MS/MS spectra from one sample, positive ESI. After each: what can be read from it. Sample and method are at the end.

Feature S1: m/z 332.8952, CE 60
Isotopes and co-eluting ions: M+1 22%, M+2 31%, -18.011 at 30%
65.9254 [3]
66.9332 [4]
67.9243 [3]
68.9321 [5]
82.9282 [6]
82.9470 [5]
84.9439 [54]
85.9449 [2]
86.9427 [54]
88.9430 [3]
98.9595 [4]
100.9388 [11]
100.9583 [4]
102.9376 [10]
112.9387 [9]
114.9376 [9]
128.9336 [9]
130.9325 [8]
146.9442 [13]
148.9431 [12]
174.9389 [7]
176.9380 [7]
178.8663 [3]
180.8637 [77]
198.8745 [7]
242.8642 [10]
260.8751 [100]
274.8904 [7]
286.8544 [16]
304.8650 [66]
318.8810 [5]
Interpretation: Reads as inorganic or metal-containing ion. Estimated probability 0.80. Retention time: 786 s.

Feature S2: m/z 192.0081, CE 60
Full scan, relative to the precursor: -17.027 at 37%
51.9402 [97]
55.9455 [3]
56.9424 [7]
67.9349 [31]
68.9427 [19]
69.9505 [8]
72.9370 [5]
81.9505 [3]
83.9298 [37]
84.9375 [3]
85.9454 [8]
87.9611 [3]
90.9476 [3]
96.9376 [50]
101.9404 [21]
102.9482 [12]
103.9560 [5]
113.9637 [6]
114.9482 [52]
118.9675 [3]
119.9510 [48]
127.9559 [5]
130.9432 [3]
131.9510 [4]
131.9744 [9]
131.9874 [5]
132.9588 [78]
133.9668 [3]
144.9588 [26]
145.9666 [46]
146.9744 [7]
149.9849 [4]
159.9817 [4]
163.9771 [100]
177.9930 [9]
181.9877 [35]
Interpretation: Reads as inorganic or metal-containing ion. Estimated probability 0.80. Retention time: 787 s.

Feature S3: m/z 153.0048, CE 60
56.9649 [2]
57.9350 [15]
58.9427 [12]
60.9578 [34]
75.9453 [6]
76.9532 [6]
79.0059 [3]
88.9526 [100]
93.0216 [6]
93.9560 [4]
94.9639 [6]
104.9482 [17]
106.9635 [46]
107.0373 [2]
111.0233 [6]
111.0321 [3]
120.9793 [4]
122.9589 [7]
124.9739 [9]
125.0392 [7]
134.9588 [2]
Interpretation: Reads as inorganic or metal-containing ion. Estimated probability 0.80. The spectrum may be mixed. Retention time: 749 s.

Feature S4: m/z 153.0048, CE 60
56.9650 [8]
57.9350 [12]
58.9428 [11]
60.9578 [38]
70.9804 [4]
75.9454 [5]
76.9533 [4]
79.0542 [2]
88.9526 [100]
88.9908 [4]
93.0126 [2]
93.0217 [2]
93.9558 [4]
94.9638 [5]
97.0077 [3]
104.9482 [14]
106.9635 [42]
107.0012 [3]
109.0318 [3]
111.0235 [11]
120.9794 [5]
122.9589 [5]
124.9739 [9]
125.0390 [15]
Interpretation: Reads as inorganic or metal-containing ion. Estimated probability 0.80. The spectrum may be mixed. Retention time: 652 s.

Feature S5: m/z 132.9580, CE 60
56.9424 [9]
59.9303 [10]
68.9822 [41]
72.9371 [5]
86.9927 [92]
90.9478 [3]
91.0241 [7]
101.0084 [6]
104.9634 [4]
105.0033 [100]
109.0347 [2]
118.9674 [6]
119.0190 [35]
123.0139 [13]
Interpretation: Reads as inorganic or metal-containing ion. A better scan would help confirm this. Estimated probability 0.78. The spectrum may be mixed. Retention time: 784 s.

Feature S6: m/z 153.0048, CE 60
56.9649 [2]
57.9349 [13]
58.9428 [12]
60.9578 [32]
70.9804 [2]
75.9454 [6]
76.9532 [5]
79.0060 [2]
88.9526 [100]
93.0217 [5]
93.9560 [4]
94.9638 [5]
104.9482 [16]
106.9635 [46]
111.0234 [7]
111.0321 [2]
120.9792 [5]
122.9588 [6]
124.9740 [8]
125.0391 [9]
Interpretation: Reads as inorganic or metal-containing ion. Estimated probability 0.80. The spectrum may be mixed. Retention time: 706 s.

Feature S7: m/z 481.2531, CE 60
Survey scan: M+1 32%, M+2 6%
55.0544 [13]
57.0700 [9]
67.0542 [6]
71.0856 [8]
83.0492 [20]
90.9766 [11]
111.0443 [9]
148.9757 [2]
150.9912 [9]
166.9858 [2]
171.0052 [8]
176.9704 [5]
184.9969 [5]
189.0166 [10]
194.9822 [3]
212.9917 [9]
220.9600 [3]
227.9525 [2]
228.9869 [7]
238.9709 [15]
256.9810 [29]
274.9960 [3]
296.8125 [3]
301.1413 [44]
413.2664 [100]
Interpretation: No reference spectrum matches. No formula scored well. Retention time: 663 s.

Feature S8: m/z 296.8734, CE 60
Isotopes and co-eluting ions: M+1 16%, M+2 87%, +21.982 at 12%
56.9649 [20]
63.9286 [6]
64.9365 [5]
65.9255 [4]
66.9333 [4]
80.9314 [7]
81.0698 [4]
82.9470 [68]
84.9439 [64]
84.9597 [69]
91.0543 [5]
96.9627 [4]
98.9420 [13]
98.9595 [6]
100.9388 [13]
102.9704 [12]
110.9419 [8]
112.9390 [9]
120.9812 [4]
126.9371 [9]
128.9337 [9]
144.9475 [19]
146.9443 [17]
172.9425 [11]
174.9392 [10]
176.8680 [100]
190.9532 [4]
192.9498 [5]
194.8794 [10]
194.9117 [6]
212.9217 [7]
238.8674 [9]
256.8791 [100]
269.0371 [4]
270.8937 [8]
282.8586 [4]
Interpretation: Reads as inorganic or metal-containing ion. Estimated probability 0.65. Retention time: 787 s.

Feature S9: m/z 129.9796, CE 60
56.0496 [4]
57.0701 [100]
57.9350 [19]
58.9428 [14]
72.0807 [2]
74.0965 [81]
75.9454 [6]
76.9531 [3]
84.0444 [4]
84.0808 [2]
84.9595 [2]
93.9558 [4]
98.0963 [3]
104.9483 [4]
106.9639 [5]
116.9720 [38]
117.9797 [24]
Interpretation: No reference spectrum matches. No formula scored well. The spectrum may be mixed. Retention time: 653 s.

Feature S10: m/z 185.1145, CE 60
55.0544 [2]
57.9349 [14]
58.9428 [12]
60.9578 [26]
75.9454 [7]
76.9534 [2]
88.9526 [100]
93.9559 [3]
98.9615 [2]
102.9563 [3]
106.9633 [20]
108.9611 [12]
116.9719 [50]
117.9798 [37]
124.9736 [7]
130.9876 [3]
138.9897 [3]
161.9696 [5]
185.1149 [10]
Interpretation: Reads as inorganic or metal-containing ion. A better scan would help confirm this. Estimated probability 0.78. The spectrum may be mixed. Retention time: 653 s.

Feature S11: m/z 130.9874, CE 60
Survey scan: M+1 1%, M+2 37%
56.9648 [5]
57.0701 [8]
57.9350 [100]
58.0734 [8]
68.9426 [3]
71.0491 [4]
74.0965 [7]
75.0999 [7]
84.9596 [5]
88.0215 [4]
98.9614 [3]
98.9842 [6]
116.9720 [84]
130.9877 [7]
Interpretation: Reads as inorganic or metal-containing ion. Estimated probability 0.80. Retention time: 697 s.

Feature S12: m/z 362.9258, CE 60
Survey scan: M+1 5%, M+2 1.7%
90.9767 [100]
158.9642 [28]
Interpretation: Reads as salt cluster ion (C5H5O10Na6+). Estimated probability 0.94. Retention time: 767 s.

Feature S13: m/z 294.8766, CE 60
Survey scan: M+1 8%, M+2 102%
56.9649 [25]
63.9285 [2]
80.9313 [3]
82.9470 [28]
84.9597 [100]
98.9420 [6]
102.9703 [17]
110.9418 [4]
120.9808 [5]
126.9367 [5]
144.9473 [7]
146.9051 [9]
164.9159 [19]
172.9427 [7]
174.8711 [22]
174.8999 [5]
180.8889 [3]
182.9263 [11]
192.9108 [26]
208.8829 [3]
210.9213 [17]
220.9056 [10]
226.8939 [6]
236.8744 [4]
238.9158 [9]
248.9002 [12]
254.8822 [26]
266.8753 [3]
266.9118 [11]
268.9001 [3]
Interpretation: Reads as inorganic or metal-containing ion. Estimated probability 0.65. Retention time: 787 s.

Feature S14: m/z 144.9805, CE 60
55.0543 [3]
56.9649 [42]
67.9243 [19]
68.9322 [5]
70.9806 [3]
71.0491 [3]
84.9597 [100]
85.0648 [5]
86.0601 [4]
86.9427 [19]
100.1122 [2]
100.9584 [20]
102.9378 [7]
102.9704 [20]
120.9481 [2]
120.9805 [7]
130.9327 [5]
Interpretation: Reads as inorganic or metal-containing ion. Estimated probability 0.80. The spectrum may be mixed. Retention time: 778 s.

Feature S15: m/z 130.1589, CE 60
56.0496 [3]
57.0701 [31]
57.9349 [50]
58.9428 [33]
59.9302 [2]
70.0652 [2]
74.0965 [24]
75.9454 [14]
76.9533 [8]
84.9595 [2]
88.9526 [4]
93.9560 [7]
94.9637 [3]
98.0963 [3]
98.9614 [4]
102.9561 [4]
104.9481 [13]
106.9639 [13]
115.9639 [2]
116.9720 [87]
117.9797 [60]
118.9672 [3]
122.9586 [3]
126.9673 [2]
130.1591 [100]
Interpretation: Ion formula C8H20N+; adduct and structure open. Some main peaks are unassigned, so the spectrum may be mixed. The spectrum may be mixed. Retention time: 784 s.

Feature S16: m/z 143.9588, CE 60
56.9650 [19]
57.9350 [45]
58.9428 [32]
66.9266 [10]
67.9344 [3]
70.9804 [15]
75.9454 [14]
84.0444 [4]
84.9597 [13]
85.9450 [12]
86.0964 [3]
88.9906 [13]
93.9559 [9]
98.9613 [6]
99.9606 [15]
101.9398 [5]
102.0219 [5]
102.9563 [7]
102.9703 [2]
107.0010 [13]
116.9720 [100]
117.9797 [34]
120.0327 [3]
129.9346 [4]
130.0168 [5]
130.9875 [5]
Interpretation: Reads as inorganic or metal-containing ion. Estimated probability 0.80. The spectrum may be mixed. Retention time: 783 s.

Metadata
Mass spectrometer: Thermo Q Exactive Orbitrap
Study design: Fruits of Cormus domestica were analysed by metabolomics at three ripening stages after harvest to describe chemical composition and nutraceutical properties. Fruits from three trees were stored about 2 weeks per stage and sampled at T1, T2 and T3.
Run type: standard
Material: cytokinin standard mix
Method: positive mode, data-dependent top5 MS2
This injection: chromatography: Reversed phase; ACQUITY UPLC BEH C18 (100 x 2.1mm,1.7um)
Data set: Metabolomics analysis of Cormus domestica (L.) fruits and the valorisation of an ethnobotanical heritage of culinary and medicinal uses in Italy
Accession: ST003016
